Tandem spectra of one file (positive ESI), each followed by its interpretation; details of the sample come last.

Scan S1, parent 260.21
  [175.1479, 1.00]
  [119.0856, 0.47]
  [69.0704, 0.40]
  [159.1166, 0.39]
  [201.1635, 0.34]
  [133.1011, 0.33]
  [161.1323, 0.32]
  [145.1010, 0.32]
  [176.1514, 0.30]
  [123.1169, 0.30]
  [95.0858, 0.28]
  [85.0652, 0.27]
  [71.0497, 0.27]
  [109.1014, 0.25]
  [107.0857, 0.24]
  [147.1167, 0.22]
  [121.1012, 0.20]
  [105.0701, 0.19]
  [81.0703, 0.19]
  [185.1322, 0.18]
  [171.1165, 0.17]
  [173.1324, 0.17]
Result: Tentative composition C18H27O+. What was isolated is the M+1 isotope of that ion. Confidence 0.72. RT 7.0 min.

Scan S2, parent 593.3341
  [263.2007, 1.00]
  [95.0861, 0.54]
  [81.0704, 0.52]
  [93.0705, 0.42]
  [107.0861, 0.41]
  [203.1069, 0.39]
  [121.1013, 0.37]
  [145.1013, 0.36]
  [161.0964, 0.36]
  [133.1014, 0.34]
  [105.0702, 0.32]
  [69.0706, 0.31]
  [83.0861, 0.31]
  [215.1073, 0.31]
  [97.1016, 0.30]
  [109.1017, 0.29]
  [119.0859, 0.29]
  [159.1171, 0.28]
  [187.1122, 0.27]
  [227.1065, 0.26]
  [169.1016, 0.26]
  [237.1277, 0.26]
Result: Low-mass fragments fit 169.1016 C13H13+, 119.0859 C9H11+, 109.1017 C8H13+, 107.0861 C8H11+, 105.0702 C8H9+, 97.1016 C7H13+, 95.0861 C7H11+, 93.0705 C7H9+, 83.0861 C6H11+, 81.0704 C6H9+, 69.0706 C5H9+. No formula scored well. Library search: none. RT 6.9 min.

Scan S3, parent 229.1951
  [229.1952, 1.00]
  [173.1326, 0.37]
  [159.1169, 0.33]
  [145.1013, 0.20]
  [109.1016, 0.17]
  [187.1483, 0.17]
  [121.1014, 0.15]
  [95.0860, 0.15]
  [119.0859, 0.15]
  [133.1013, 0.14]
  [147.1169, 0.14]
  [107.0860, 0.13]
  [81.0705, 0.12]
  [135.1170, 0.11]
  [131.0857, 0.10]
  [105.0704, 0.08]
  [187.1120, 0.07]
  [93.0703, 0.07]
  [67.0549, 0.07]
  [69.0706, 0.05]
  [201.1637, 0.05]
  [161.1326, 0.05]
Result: Low-mass fragments fit 173.1326 C13H17+, 161.1326 C12H17+, 131.0857 C10H11+, 119.0859 C9H11+, 109.1016 C8H13+, 107.0860 C8H11+, 105.0704 C8H9+, 95.0860 C7H11+, 93.0703 C7H9+, 81.0705 C6H9+, 69.0706 C5H9+, 67.0549 C5H7+. No formula scored well. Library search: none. RT 6.9 min.

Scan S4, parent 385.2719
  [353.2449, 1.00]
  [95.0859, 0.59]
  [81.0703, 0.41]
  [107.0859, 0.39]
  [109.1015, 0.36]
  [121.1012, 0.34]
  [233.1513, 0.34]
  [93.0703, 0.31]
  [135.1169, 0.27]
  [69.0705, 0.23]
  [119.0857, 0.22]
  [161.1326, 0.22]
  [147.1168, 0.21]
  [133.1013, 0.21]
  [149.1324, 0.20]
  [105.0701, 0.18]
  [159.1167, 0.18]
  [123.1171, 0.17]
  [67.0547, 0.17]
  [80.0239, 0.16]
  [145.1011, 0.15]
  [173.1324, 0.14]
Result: Low-mass fragments fit 173.1324 C13H17+, 161.1326 C12H17+, 149.1324 C11H17+, 123.1171 C9H15+, 119.0857 C9H11+, 109.1015 C8H13+, 107.0859 C8H11+, 105.0701 C8H9+, 95.0859 C7H11+, 93.0703 C7H9+, 81.0703 C6H9+, 80.0239 C3H2N3+, 69.0705 C5H9+, 67.0547 C5H7+. No formula scored well. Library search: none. RT 6.9 min.

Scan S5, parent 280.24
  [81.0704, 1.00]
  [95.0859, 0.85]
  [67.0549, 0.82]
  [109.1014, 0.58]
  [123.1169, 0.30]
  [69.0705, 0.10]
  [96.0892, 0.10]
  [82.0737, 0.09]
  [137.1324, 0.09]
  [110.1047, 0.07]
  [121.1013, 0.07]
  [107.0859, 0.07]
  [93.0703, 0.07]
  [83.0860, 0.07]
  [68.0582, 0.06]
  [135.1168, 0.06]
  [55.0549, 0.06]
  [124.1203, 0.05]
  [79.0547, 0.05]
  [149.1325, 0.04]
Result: Low-mass fragments fit 137.1324 C10H17+, 123.1169 C9H15+, 109.1014 C8H13+, 107.0859 C8H11+, 95.0859 C7H11+, 93.0703 C7H9+, 83.0860 C6H11+, 81.0704 C6H9+, 69.0705 C5H9+, 67.0549 C5H7+, 55.0549 C4H7+. No formula scored well. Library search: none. RT 6.9 min.

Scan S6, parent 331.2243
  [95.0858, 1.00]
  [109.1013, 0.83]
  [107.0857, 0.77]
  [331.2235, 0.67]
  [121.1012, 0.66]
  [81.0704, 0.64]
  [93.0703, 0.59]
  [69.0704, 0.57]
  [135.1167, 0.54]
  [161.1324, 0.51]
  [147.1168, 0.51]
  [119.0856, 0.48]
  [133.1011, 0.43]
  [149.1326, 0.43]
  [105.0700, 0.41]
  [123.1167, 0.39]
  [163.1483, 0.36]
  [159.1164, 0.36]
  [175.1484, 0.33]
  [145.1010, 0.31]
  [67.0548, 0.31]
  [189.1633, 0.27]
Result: Low-mass fragments fit 163.1483 C12H19+, 161.1324 C12H17+, 149.1326 C11H17+, 123.1167 C9H15+, 119.0856 C9H11+, 109.1013 C8H13+, 107.0857 C8H11+, 105.0700 C8H9+, 95.0858 C7H11+, 93.0703 C7H9+, 81.0704 C6H9+, 69.0704 C5H9+, 67.0548 C5H7+. No formula scored well. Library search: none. RT 6.9 min.

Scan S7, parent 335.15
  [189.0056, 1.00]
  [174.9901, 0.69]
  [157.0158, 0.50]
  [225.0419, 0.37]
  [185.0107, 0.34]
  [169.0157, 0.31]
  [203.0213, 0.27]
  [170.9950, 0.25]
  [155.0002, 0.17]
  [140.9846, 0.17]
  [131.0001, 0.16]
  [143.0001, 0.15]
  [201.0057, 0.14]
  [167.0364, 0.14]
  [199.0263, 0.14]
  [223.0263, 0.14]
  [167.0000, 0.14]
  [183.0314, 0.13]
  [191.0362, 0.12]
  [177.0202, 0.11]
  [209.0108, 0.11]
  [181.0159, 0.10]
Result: Reads as nickel adduct ion (NiC16H27N3O+). Confidence 0.84. RT 6.9 min.

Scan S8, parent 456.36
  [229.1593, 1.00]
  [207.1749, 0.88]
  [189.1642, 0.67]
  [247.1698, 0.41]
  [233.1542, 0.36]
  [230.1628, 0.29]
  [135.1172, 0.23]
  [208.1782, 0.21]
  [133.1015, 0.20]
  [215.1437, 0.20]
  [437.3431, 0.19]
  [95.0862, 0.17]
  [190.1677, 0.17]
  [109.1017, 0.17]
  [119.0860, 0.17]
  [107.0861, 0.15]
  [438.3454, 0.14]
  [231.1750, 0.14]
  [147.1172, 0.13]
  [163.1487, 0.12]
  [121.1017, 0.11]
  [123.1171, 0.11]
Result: Low-mass fragments fit 163.1487 C12H19+, 123.1171 C9H15+, 119.0860 C9H11+, 109.1017 C8H13+, 107.0861 C8H11+, 95.0862 C7H11+. No formula scored well. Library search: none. RT 6.9 min.

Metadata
Species: Euphorbiaceae
Mass spectrometer: Q-Exactive Plus
Preparation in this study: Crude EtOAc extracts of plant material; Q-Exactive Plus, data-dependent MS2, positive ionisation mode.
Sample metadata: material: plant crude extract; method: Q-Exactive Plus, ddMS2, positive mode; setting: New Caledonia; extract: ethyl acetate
Study: New Caledonian Euphorbiaceae part1
Tags: euphorbiaceae, new-caledonia
